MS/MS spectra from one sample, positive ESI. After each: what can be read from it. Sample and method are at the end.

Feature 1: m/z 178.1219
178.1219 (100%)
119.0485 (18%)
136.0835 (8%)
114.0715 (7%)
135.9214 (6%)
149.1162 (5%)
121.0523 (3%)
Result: Best ion formula, uncertain: C11H16NO+. Elutes at 642 s.

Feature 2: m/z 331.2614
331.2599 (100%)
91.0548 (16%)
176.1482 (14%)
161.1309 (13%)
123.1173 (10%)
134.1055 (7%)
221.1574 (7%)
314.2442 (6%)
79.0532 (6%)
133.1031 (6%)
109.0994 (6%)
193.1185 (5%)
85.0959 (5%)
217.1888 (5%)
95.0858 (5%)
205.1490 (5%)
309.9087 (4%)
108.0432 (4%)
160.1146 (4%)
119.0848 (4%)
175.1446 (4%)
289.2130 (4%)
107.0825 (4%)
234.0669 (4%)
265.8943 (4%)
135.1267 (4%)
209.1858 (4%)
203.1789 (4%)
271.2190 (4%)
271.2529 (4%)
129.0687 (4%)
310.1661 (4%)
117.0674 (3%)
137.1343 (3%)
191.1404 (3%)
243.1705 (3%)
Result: Ion formula C22H35O2+; adduct and structure open. A better scan would help confirm this. Elutes at 631 s.

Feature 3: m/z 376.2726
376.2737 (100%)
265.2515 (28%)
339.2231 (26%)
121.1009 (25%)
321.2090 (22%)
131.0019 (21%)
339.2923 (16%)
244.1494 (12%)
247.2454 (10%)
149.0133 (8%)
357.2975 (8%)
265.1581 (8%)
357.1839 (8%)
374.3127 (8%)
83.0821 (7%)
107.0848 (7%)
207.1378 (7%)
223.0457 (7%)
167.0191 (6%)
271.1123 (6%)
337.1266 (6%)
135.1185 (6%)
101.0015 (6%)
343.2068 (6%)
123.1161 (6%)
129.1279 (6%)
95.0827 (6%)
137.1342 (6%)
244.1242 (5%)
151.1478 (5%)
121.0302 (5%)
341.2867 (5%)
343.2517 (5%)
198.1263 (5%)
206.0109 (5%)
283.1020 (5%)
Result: Fragments with one fitting formula: 151.1478 C11H19+, 123.1161 C9H15+, 121.1009 C9H13+, 107.0848 C8H11+. No formula scored well. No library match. Elutes at 629 s.

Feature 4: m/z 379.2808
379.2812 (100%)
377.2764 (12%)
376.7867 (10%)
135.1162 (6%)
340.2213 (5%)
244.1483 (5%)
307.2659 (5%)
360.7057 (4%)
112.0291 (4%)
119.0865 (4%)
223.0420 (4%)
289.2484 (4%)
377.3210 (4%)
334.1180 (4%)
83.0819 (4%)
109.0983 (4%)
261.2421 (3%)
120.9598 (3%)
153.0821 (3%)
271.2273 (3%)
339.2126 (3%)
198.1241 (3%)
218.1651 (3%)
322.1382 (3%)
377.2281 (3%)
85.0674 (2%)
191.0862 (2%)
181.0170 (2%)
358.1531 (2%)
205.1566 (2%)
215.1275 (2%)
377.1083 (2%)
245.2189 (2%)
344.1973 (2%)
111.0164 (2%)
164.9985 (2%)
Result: Ion formula C21H40NaO4+; adduct and structure open. Another ion of the same compound would help confirm this. Elutes at 620 s.

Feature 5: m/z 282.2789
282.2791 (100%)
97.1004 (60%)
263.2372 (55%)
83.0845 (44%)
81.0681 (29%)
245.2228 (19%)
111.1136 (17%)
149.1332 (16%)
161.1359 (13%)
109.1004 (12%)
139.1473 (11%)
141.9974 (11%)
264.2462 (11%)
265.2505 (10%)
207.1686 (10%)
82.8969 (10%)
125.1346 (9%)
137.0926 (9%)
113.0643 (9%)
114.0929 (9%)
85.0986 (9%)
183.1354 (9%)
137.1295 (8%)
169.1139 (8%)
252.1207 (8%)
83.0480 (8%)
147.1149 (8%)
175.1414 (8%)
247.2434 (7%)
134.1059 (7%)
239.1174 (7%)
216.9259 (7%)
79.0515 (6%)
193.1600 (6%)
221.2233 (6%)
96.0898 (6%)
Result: Ion formula C18H36NO+; adduct and structure open. Elutes at 625 s.

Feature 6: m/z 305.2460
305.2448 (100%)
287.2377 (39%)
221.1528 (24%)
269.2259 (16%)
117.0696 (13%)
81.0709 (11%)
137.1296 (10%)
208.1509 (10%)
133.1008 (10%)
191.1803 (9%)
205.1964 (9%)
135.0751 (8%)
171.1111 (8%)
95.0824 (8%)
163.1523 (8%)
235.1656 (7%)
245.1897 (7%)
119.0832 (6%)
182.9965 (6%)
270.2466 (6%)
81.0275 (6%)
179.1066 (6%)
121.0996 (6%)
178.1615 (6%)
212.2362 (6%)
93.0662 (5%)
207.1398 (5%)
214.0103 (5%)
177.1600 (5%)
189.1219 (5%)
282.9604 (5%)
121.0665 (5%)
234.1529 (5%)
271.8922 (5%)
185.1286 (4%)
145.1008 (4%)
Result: Best ion formula, uncertain: C20H33O2+. Elutes at 622 s.

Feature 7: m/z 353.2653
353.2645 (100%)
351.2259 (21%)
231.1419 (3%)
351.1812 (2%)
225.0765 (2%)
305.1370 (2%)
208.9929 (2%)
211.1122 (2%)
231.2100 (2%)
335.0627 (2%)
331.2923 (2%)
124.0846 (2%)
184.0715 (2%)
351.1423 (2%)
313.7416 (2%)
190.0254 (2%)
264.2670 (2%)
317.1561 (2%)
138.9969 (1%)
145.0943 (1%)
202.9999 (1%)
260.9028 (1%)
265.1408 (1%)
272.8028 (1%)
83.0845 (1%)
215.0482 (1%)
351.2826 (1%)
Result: Ion formula C19H38NaO4+; adduct and structure open. Another ion of the same compound would help confirm this. Elutes at 617 s.

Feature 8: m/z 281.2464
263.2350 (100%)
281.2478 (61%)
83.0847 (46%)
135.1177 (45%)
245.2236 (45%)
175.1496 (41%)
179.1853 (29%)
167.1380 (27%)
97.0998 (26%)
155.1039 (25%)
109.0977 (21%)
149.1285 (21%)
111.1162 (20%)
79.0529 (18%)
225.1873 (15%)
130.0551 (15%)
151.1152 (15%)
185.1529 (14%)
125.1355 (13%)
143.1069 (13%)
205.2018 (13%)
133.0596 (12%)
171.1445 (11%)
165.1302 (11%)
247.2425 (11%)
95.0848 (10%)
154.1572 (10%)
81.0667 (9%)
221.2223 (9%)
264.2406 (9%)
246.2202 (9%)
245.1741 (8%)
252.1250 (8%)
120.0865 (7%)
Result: Ion formula C18H33O2+; adduct and structure open. Elutes at 626 s.

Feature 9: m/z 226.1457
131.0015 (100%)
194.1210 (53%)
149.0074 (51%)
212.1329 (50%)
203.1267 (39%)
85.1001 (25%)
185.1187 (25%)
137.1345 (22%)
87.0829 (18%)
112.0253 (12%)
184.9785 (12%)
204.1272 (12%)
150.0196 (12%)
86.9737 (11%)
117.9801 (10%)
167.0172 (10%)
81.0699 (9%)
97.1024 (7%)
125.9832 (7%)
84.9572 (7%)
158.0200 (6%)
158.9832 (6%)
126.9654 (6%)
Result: Fragments with one fitting formula: 81.0699 C6H9+. No formula scored well. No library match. Elutes at 614 s.

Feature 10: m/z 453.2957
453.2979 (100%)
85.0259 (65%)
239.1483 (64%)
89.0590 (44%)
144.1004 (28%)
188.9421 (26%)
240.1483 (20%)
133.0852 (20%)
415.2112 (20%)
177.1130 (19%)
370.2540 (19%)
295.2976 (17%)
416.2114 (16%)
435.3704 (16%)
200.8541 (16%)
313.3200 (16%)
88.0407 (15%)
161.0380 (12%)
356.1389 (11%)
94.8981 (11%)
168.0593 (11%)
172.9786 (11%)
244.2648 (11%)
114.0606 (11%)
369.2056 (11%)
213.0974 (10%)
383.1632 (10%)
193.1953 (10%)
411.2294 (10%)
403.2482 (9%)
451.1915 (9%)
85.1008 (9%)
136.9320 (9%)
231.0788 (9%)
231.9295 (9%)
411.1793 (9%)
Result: Best ion formula, uncertain: C22H46O7P+. A better scan would help confirm this. Elutes at 621 s.

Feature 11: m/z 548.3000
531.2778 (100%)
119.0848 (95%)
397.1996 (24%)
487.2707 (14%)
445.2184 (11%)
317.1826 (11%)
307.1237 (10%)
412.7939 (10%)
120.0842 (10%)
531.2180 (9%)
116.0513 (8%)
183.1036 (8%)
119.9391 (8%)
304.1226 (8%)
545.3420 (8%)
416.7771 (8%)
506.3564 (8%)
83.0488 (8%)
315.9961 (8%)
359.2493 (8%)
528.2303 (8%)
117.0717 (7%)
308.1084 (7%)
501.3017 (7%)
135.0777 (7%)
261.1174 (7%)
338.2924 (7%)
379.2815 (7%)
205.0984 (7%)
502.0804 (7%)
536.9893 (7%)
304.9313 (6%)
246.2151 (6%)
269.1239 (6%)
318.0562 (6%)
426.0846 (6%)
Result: C33H42NO6+; most likely C33H38O6 as [M+NH4]+. No structure assigned. A better scan would help confirm this. Estimated probability 0.84. Elutes at 637 s.
Annotated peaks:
  m/z 83.0488 C5H7O+
  m/z 119.0848 C9H11+
  m/z 397.1996 C24H29O5+ loss of C9H13NO
  m/z 487.2707 C31H37NO4+•

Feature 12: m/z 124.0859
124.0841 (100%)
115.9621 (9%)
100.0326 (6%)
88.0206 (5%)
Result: Reads as inorganic or metal-containing ion. A better scan would help confirm this. Estimated probability 0.77. Elutes at 640 s.

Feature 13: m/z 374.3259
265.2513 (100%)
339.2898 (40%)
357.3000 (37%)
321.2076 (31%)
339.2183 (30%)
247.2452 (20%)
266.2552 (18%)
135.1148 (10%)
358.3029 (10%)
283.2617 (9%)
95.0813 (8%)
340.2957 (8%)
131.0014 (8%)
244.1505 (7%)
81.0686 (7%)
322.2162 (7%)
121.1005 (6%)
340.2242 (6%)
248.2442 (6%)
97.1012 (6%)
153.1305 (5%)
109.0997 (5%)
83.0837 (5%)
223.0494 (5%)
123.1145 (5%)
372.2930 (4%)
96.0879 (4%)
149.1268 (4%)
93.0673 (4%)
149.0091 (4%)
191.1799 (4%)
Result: Ion formula C21H44NO4+; adduct and structure open. A better scan would help confirm this. Elutes at 627 s.

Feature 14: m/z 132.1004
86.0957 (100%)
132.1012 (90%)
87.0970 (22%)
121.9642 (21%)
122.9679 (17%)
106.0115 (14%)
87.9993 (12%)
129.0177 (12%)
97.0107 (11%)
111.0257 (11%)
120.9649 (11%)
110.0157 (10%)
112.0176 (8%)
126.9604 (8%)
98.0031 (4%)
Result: Mass differences fit CH2O2 to 86.0957. Fragments with one fitting formula: 86.0957 C5H12N+. No formula scored well. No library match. Elutes at 641 s.

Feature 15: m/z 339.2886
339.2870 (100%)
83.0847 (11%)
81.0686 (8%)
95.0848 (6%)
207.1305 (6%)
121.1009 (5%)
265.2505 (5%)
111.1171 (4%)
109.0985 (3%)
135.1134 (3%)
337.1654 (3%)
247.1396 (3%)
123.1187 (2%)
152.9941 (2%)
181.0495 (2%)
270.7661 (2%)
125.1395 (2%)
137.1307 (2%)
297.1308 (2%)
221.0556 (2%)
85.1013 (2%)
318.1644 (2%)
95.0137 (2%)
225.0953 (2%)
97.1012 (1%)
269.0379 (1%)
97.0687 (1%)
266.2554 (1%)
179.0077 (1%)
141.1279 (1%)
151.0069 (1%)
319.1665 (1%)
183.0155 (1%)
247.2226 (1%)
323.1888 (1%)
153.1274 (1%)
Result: Ion formula C21H39O3+; adduct and structure open. Possibly formed in the source. Elutes at 627 s.

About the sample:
Species: Mus musculus
Mass spectrometer: Bruker impact HD (Q-TOF)
Study design: Metabolomics of maternal and fetal tissues and biofluids in a mouse maternal immune stimulation (MIA) model at embryonic day 17.5. Dams were injected with saline or poly(I:C), and many organs were sampled to study the fetomaternal metabolome and the microbiome's role.
Preparation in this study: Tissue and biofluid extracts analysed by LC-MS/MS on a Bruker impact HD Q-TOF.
Run details: time: embryonic day 17.5
Title: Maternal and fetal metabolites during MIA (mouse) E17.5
Keywords: Microbiome, pregnancy, fetomaternal
Repository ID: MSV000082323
